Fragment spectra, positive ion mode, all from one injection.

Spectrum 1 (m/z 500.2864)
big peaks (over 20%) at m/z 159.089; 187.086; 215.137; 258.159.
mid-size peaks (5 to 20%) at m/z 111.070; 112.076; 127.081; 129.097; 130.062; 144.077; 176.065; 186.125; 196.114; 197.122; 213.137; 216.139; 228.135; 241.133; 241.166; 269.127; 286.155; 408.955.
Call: Ion formula probably C26H38N5O5+. Confidence 0.57. Elutes at 3.7 min.
Structure candidates for C26H37N5O5 [M+H]+, most likely first: 10% CC(C)C(NC(=O)C1CCCN1C(=O)C(NC(=O)C(N)Cc1c[nH]c2ccccc12)C(C)C)C(=O)O (in silico) | 90% not listed

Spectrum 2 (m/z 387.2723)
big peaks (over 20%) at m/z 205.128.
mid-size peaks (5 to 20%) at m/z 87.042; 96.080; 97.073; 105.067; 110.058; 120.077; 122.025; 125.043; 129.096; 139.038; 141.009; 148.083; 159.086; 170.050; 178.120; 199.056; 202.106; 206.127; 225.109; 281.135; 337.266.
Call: The ion is C20H36N4NaO2+. This scan alone may not settle the call. Some main peaks are unassigned, so the spectrum may be mixed. Elutes at 4.0 min.

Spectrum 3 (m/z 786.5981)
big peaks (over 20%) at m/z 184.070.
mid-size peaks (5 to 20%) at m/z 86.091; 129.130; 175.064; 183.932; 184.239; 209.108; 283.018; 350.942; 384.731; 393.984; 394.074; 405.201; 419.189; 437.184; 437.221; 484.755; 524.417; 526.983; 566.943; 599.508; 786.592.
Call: The ion is C44H85NO8P+. Elutes at 6.4 min.

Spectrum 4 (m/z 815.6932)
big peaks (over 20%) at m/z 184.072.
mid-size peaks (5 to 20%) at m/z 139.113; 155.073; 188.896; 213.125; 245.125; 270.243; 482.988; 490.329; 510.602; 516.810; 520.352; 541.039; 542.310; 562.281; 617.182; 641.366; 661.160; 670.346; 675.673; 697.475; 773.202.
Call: Tentatively the lipid SM 42:1;O2 (C47H95N2O6P, [M+H]+). This scan alone may not settle the call. Confidence 0.68. Elutes at 6.6 min.

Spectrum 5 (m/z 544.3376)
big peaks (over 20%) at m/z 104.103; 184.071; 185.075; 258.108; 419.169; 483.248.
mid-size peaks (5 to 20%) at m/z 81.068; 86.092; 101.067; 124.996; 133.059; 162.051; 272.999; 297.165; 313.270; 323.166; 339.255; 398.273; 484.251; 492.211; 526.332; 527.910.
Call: Ion formula probably C28H51NO7P+. Elutes at 6.6 min.

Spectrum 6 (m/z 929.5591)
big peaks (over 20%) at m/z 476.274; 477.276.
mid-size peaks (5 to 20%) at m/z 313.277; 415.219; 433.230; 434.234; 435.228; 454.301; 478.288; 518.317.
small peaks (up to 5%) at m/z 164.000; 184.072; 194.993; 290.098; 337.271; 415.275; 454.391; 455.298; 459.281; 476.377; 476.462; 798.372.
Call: Ion formula probably C42H88N2NaO14P2+. Confidence 0.60. Elutes at 6.7 min.

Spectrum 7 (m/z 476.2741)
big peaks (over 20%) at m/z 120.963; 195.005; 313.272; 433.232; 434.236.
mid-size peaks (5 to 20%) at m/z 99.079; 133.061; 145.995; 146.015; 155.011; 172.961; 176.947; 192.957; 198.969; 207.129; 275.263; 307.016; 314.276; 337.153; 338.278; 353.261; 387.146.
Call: Tentatively the lipid LPE 16:0 (C21H44NO7P, [M+Na]+). Confidence 0.62. Elutes at 6.7 min.

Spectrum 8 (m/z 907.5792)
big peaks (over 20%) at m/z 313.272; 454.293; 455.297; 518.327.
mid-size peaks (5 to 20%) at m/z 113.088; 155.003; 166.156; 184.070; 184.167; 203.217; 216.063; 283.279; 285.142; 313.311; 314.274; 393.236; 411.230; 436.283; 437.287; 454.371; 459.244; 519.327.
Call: Ion formula probably C42H89N2O14P2+. Confidence 0.64. Elutes at 6.7 min.

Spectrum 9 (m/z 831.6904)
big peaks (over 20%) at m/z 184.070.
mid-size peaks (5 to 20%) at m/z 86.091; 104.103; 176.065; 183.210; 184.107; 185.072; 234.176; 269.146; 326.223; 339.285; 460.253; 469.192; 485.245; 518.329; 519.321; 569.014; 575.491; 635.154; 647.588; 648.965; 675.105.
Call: Ion formula probably C47H96N2O7P+. Elutes at 6.8 min.

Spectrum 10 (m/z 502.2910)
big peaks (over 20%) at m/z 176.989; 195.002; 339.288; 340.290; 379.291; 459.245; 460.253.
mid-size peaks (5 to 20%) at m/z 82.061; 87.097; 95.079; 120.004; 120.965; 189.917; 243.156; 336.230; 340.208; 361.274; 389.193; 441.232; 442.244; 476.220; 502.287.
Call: Likely formula C23H46NO7P ([M+Na]+, ion C23H46NNaO7P+). Class: Glycerophospholipids. Confidence 0.94. Elutes at 6.9 min.

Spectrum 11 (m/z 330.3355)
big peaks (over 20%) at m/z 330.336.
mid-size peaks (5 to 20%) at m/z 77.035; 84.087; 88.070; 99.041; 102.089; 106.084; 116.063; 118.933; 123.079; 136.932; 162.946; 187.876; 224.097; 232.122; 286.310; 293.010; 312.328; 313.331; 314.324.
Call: Ion formula probably C20H44NO2+. Elutes at 6.9 min.

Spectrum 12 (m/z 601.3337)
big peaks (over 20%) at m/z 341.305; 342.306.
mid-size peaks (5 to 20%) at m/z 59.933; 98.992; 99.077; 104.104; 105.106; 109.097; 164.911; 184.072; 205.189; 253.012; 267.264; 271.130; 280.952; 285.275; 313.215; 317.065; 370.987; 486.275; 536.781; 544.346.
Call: Tentatively the lipid LPI 18:0 (C27H53O12P, [M+H]+). Elutes at 7.0 min.

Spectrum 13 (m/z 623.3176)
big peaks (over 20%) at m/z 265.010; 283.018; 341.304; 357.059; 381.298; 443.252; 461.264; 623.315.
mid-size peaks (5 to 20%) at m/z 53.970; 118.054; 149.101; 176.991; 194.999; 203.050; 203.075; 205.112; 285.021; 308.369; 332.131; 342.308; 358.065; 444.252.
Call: Mass differences fit C6H10O5 to 461.264, C6H12O6 to 443.252. Tentatively the lipid LPI 18:0 (C27H53O12P, [M+Na]+). Confidence 0.65. Elutes at 7.1 min.

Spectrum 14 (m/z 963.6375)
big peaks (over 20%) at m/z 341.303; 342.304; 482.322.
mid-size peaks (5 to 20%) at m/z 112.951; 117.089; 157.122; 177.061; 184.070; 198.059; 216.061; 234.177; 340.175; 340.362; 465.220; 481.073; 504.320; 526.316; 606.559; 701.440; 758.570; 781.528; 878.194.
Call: Ion formula probably C46H97N2O14P2+. This scan alone may not settle the call. Confidence 0.73. Elutes at 7.2 min.

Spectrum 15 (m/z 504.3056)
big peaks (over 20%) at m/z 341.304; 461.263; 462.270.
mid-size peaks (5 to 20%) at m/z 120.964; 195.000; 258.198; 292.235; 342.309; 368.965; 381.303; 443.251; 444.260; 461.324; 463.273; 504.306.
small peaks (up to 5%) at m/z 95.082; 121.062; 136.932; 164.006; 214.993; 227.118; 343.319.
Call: Tentatively the lipid LPE 18:0 (C23H48NO7P, [M+Na]+). Confidence 0.61. Elutes at 7.4 min.

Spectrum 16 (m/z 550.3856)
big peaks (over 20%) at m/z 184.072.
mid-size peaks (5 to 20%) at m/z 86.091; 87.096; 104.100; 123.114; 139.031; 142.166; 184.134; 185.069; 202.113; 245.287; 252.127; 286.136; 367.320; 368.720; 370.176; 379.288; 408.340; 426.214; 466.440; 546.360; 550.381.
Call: The ion is C28H57NO7P+. Confidence 0.95. Elutes at 7.6 min.

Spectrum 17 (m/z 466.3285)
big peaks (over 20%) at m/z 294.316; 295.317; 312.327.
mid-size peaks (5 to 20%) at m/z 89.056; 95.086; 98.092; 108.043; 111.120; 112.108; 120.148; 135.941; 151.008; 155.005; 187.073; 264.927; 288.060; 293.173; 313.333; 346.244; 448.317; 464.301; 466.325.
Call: Tentatively the lipid LPE O-18:1 (C23H48NO6P, [M+H]+). Confidence 0.64. Elutes at 7.6 min.

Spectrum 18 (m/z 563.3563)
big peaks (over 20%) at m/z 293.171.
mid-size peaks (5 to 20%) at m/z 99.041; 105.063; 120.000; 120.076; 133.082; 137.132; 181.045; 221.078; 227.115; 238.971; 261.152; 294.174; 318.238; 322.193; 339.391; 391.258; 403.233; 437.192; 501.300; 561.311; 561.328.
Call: The ion is C30H52NaO8+. This scan alone may not settle the call. Confidence 0.94. Elutes at 7.6 min.

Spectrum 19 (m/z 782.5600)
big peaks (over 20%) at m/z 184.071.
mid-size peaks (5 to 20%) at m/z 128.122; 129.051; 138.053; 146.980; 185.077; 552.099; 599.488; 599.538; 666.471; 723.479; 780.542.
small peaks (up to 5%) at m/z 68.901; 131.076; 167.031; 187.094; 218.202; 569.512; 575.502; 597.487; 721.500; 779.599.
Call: Ion formula probably C42H82NNaO8P+. This scan alone may not settle the call. Confidence 0.67. Elutes at 7.8 min.

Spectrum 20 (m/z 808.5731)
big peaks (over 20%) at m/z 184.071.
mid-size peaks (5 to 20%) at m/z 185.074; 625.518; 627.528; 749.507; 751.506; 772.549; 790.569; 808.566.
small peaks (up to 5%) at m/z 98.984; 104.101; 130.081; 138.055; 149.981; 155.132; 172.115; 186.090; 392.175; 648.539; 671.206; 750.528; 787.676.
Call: Ion formula probably C42H83NO11P+. Confidence 0.57. Elutes at 7.8 min.
Structure candidates for C42H82NO11P [M+H]+, most likely first: 45% CCCCCCCCCCCCCCCC(=O)OCC(COP(=O)([O-])OCC[N+](C)(C)C)OC(=O)CCCCCCCC1OOC(CCCCCCCC)O1 | 55% not listed

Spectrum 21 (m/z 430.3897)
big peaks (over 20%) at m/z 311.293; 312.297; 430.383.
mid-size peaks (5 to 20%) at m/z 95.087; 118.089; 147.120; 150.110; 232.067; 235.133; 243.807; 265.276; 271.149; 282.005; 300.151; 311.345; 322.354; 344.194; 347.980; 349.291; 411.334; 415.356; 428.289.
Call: Ion formula probably C25H52NO4+. Some main peaks are unassigned, so the spectrum may be mixed. Elutes at 7.9 min.

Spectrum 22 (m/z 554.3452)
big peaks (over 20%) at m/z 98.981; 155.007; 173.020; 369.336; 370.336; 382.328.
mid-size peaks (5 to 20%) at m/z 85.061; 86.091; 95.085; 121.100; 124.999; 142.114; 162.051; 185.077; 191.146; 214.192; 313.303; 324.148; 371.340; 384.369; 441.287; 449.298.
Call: Tentatively the lipid LPS 20:0 (C26H52NO9P, [M+H]+). Confidence 0.63. Elutes at 8.0 min.

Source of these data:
Species named by the depositors: Homo sapiens
Acquired on: maXis
Preparation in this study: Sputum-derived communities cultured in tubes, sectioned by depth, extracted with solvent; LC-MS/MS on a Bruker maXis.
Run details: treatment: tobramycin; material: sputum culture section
Project: 3D WinCF Tubes
Tags: cystic fibrosis
